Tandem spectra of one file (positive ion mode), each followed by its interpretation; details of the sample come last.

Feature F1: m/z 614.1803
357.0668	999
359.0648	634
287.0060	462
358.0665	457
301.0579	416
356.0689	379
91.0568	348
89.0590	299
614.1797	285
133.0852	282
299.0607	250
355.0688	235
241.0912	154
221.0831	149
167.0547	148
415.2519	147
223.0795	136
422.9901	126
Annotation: Not annotated. Elutes at 1.6 min. Collision energy 35.

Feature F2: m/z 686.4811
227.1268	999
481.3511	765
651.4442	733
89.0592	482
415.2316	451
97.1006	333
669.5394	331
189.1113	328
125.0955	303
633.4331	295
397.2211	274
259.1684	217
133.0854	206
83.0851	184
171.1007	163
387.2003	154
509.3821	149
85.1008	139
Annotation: Ion formula probably C37H68NO10+. This spectrum alone may not be enough to confirm it. Confidence 0.72. Elutes at 1.7 min. Collision energy 35.
Fragment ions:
83.0851 C6H11+
85.1008 C6H13+
97.1006 C7H13+
125.0955 C8H13O+
171.1007 C9H15O3+
189.1113 C9H17O4+
227.1268 C12H19O4+
259.1684 C17H23O2+
387.2003 C19H31O8+
397.2211 C21H33O7+
415.2316 C21H35O8+
481.3511 C28H49O6+
509.3821 C30H53O6+
633.4331 C37H61O8+ loss of 2 H2O + NH3
651.4442 C37H63O9+ loss of H2O + NH3

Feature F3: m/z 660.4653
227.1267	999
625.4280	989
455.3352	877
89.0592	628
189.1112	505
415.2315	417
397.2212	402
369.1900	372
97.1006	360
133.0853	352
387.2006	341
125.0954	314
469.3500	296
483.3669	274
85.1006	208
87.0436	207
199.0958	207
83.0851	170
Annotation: Ion formula probably C35H66NO10+. Another ion of the same compound would help confirm this. Confidence 0.67. Elutes at 1.8 min. Collision energy 35.
Fragment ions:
83.0851 C6H11+
85.1006 C6H13+
87.0436 C4H7O2+
97.1006 C7H13+
125.0954 C8H13O+
189.1112 C9H17O4+
199.0958 C10H15O4+
227.1267 C12H19O4+
415.2315 C21H35O8+
455.3352 C26H47O6+
469.3500 C27H49O6+
483.3669 C28H51O6+
625.4280 C35H61O9+ loss of H2O + NH3

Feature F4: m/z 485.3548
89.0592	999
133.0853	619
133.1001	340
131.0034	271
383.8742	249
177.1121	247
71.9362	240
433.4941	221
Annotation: Unassigned. Elutes at 2.0 min. Collision energy 35.

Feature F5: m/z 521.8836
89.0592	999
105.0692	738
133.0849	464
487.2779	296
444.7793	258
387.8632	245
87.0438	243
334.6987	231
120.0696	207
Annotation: Unassigned. Elutes at 2.0 min. Collision energy 35.

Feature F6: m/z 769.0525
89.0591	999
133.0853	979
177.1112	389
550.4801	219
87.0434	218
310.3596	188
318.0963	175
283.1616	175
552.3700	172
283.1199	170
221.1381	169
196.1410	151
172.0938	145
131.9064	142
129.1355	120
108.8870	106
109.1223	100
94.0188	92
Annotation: Not annotated. Elutes at 2.1 min. Collision energy 35.

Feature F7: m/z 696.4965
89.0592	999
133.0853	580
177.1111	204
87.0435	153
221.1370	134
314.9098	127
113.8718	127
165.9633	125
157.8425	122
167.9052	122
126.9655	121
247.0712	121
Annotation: Unassigned. Elutes at 2.1 min. Collision energy 35.

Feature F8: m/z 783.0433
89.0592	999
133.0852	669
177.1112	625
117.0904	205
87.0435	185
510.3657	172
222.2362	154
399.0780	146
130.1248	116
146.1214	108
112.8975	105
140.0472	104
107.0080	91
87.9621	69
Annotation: No confident match or formula. Elutes at 2.1 min. Collision energy 35.

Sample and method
Organism: Homo sapiens
Mass spectrometer: Obitrap ID-X Tribrid
Decomposition stage: Fresh
Time: 2-10 days (fresh, pre-placement)
Clinical group: deceased body donor
Method: HILIC, positive ESI, metabolomics
Material: tibial bone
Dataset: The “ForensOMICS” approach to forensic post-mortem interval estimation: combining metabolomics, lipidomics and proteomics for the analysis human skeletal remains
